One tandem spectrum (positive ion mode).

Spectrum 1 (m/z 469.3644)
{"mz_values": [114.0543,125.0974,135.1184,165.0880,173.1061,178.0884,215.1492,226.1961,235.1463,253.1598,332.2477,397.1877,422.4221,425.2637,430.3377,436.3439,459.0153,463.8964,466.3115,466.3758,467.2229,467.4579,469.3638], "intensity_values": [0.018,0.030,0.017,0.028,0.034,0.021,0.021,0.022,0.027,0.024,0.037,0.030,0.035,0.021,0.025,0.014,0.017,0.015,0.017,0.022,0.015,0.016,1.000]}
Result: Ion formula probably C29H50NaO3+. Another ion of the same compound would help confirm this. tR 8.9 min.

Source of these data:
Sample origin: Homo sapiens
Acquired on: impact
Preparation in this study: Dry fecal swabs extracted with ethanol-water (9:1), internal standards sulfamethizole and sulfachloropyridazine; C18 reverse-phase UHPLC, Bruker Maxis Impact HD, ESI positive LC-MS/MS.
This injection: extract: ethanol-water (9:1); time: day 12; clinical group: healthy; method: C18 reverse phase, ESI positive, Maxis Impact HD; material: feces
Data set: Malawi Legume Study
Keywords: Stool, metabolomics
